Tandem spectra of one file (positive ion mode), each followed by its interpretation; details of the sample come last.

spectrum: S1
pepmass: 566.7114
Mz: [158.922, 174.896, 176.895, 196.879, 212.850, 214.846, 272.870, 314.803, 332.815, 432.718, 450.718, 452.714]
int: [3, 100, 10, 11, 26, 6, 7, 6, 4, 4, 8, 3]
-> Likely inorganic or metal-containing ion. RT 15 s.

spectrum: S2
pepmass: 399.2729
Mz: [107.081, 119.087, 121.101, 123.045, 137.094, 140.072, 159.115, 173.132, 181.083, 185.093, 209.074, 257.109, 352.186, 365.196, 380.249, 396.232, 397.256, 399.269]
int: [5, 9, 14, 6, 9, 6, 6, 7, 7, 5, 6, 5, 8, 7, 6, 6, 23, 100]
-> Low-mass fragments fit 173.132 C13H17+, 121.101 C9H13+, 107.081 C3H11N2O2+. RT 278 s.

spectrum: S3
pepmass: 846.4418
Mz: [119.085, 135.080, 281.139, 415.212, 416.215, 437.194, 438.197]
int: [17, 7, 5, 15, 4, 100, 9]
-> Ion formula probably C48H64NO12+. Another ion of the same compound would help confirm this. RT 346 s.
Assigned peaks: 119.085 C9H11+; 135.080 C9H11O+; 281.139 C15H21O5+; 415.212 C24H31O6+; 437.194 C26H29O6+

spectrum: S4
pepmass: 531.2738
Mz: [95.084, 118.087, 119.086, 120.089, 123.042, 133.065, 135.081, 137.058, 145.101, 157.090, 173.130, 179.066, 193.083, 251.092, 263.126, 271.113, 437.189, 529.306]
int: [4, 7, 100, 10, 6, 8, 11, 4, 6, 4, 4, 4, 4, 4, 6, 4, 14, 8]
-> Low-mass fragments fit 145.101 C11H13+, 119.086 C9H11+. RT 348 s.

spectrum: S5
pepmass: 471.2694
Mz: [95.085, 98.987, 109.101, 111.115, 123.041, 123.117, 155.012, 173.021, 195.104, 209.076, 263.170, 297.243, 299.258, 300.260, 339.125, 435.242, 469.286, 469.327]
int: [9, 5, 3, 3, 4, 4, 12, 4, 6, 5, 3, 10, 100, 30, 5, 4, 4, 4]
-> A weak lead: LPG 15:0, C21H43O9P, [M+H]+. This scan alone may not settle the call. RT 379 s.
Assigned peaks: 95.085 C7H11+; 123.117 C9H15+; 173.021 C3H10O6P+; 297.243 C18H33O3+; 299.258 C18H35O3+

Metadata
Sample origin: Ceratotherium simum simum
Instrument: maXis
Preparation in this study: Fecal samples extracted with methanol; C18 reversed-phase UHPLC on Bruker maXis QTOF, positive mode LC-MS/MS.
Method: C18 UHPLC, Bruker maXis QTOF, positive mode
Material: feces
Extract: methanol
Dataset: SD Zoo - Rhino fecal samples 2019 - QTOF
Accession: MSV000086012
